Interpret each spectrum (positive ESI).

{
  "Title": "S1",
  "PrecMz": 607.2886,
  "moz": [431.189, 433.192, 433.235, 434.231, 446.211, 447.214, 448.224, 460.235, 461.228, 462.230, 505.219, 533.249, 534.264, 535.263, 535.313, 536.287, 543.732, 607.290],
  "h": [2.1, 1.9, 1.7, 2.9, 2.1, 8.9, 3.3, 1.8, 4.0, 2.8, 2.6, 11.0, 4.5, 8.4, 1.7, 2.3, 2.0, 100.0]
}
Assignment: Likely formula C36H38N4O5 ([M+H]+, ion C36H39N4O5+). This scan alone may not settle the call. Retention 10.2 min.
Annotated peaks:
  m/z 434.231 C27H32NO4+
  m/z 461.228 C29H33O5+
  m/z 505.219 C31H29N4O3+
  m/z 534.264 C35H36NO4+
  m/z 535.263 C34H35N2O4+
  m/z 536.287 C34H38N3O3+
  m/z 607.290 precursor

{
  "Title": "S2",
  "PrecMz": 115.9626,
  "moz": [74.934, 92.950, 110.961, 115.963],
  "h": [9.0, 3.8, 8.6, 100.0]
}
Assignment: Reads as inorganic or metal-containing ion. Retention 10.9 min.

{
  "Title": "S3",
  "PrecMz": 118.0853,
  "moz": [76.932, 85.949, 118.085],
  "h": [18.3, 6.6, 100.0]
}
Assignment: Composition C5H12NO2+; not identified further. This scan alone may not settle the call. Retention 10.1 min.

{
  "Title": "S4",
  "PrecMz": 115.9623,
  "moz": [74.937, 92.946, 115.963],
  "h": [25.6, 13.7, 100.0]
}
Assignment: Reads as inorganic or metal-containing ion. This scan alone may not settle the call. Retention 10.9 min.

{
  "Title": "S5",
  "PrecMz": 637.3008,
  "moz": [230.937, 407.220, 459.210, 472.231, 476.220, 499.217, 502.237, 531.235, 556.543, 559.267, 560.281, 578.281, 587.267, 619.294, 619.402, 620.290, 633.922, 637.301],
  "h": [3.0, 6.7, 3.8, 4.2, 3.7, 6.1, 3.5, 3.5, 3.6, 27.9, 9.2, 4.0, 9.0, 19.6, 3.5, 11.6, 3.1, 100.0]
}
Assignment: Best ion formula, uncertain: C37H41N4O6+. This scan alone may not settle the call. Retention 11.0 min.
Annotated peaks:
  m/z 559.267 C35H35N4O3+
  m/z 587.267 C36H35N4O4+
  m/z 619.294 C37H39N4O5+
  m/z 637.301 precursor

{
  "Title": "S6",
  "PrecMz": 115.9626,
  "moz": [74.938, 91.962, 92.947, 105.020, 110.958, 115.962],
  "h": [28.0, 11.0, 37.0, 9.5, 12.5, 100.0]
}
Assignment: Reads as inorganic or metal-containing ion. Retention 11.0 min.

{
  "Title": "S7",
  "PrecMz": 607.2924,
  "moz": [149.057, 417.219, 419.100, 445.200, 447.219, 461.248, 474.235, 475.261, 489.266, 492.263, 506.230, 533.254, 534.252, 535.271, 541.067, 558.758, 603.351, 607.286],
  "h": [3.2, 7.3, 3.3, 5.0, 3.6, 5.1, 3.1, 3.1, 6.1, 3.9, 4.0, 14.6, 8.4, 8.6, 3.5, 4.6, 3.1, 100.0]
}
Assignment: Likely formula C36H38N4O5 ([M+H]+, ion C36H39N4O5+). This scan alone may not settle the call. Retention 10.3 min.
Annotated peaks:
  m/z 419.100 C26H15N2O4+
  m/z 461.248 C33H33O2+
  m/z 474.235 C28H32N3O4+
  m/z 492.263 C32H34N3O2+
  m/z 506.230 C33H32NO4+
  m/z 533.254 C33H33N4O3+
  m/z 535.271 C33H35N4O3+
  m/z 607.286 precursor

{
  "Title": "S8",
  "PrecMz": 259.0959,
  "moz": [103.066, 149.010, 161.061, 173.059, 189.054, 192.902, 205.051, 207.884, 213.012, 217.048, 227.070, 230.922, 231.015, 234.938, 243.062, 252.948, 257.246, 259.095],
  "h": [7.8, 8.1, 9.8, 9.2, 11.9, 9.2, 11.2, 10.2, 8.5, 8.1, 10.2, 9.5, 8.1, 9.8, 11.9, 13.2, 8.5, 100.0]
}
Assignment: Best ion formula, uncertain: C15H15O4+. Retention 10.1 min.

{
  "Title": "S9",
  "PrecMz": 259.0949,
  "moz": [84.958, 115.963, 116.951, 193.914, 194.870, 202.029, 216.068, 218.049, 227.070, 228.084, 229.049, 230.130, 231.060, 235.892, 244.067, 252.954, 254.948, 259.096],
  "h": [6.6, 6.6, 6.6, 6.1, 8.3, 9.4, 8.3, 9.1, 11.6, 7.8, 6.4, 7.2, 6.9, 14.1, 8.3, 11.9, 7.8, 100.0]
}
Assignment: Composition C15H15O4+; not identified further. This scan alone may not settle the call. Retention 11.0 min.

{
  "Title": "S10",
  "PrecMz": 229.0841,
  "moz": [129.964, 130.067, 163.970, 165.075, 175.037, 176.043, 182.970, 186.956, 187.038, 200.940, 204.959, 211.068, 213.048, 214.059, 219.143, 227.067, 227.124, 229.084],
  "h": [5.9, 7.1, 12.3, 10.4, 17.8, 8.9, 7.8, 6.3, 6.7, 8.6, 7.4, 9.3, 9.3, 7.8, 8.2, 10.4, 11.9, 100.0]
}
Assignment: Composition C14H13O3+; not identified further. This scan alone may not settle the call. Retention 10.4 min.

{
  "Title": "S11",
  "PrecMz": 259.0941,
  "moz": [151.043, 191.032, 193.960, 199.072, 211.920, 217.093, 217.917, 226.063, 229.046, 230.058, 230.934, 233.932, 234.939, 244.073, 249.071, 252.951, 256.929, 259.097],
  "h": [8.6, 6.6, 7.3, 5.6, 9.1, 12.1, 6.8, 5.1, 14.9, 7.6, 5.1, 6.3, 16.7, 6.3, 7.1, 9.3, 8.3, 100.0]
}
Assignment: Composition C15H15O4+; not identified further. This scan alone may not settle the call. Retention 10.0 min.

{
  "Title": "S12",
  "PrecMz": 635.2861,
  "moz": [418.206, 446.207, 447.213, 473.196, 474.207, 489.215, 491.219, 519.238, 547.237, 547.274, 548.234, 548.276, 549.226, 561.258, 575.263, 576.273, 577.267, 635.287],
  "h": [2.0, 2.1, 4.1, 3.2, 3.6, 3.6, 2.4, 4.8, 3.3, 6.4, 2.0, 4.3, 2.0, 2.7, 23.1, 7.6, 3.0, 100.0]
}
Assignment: Likely formula C37H38N4O6 ([M+H]+, ion C37H39N4O6+). Likely class: Tetrapyrroles and derivatives. This scan alone may not settle the call. Retention 10.4 min.
Annotated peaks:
  m/z 474.207 C32H28NO3+
  m/z 519.238 C32H31N4O3+
  m/z 547.237 C33H31N4O4+
  m/z 547.274 C34H35N4O3+
  m/z 575.263 C35H35N4O4+
  m/z 635.287 precursor

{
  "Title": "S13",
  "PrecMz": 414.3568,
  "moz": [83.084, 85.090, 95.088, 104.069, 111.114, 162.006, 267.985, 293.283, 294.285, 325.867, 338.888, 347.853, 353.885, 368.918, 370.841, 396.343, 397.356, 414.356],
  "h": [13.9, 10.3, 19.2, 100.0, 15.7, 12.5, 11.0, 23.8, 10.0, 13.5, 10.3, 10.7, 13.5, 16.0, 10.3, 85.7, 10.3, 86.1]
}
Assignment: Best ion formula, uncertain: C24H48NO4+. Retention 9.8 min.

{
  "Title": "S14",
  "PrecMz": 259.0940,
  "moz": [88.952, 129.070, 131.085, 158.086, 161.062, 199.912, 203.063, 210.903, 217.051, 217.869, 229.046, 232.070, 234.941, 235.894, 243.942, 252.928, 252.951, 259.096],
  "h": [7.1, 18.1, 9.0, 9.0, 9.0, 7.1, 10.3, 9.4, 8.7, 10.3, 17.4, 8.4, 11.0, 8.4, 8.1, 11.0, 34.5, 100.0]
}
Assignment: Composition C15H15O4+; not identified further. This scan alone may not settle the call. Retention 10.3 min.

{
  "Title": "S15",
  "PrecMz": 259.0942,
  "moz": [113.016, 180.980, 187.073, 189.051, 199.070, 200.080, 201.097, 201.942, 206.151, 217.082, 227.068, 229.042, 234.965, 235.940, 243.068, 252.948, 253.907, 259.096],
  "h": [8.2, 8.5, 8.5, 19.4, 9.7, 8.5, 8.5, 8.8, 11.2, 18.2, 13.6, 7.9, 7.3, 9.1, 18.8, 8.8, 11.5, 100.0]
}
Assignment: Composition C15H15O4+; not identified further. This scan alone may not settle the call. Retention 10.3 min.

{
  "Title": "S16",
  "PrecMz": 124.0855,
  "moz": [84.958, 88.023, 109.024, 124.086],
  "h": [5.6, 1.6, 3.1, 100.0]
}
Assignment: Reads as inorganic or metal-containing ion. This scan alone may not settle the call. Retention 9.7 min.

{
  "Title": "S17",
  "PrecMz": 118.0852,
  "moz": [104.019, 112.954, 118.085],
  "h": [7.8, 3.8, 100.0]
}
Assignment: Best ion formula, uncertain: C5H12NO2+. This scan alone may not settle the call. Retention 10.6 min.

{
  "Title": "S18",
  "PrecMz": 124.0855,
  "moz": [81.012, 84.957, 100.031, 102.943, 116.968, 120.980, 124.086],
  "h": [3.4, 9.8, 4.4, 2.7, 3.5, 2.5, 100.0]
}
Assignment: Reads as inorganic or metal-containing ion. This scan alone may not settle the call. Retention 10.3 min.

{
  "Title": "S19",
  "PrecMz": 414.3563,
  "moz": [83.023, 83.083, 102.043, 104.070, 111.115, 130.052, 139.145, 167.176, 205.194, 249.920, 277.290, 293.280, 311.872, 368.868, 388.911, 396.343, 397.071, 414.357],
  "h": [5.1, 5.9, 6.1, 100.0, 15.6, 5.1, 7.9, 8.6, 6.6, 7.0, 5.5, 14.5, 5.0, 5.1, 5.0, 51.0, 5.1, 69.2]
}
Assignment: Best ion formula, uncertain: C24H48NO4+. Retention 9.8 min.
Annotated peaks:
  m/z 104.070 C4H10NO2+
  m/z 111.115 C8H15+
  m/z 205.194 C15H25+
  m/z 277.290 C20H37+
  m/z 414.357 precursor

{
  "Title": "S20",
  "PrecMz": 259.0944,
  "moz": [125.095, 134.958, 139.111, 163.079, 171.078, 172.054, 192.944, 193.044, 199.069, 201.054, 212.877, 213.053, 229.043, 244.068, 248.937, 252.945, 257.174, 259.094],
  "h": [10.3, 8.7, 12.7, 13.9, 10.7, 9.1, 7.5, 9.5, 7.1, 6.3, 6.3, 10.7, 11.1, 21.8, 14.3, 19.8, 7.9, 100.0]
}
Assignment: Composition C15H15O4+; not identified further. This scan alone may not settle the call. Retention 10.8 min.

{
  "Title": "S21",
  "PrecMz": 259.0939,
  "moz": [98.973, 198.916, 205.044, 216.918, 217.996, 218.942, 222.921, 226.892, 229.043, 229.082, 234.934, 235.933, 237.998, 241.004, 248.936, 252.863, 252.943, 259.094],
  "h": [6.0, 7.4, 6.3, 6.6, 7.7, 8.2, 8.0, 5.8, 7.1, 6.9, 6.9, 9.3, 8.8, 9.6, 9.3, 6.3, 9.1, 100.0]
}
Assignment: Composition C15H15O4+; not identified further. This scan alone may not settle the call. Retention 9.8 min.

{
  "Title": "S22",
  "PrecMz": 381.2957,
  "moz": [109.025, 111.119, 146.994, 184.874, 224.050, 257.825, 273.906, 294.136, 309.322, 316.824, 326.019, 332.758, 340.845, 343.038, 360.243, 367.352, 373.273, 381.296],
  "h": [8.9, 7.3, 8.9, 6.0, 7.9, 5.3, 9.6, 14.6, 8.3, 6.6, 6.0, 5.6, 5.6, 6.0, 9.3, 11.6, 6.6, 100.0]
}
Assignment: Composition C21H42NaO4+; not identified further. Another ion of the same compound would help confirm this. Retention 10.4 min.

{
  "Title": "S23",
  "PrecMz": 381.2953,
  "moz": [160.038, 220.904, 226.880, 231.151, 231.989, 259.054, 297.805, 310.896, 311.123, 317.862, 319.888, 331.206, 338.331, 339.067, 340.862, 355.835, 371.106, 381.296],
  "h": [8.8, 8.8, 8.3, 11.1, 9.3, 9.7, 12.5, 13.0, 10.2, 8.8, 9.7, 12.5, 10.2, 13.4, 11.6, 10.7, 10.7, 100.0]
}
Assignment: Best ion formula, uncertain: C21H42NaO4+. Another ion of the same compound would help confirm this. Some main peaks are unassigned, so the spectrum may be mixed. Retention 10.4 min.

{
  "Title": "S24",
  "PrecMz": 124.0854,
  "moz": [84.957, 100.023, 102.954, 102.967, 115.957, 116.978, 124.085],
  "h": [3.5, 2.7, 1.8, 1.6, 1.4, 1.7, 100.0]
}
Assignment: Reads as inorganic or metal-containing ion. This scan alone may not settle the call. Retention 10.9 min.

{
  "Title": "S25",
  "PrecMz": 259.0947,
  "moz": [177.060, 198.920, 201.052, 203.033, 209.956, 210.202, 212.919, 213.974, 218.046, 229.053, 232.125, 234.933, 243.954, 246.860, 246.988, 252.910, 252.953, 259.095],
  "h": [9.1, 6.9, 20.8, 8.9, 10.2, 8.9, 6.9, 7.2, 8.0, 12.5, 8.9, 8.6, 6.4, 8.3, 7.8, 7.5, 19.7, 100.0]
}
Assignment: Composition C15H15O4+; not identified further. This scan alone may not settle the call. Retention 10.3 min.

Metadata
Sample origin: Citrus sinensis
Acquired on: maXis 4G
Study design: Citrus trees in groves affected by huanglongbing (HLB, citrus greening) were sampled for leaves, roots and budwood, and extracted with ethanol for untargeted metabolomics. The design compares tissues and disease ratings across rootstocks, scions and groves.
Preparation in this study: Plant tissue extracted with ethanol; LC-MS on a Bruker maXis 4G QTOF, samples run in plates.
Genotype: rootstock: Cleopatra Mandarin
Strain: Temple
Hlb disease rating: 3.5
Material: Leaf
Title: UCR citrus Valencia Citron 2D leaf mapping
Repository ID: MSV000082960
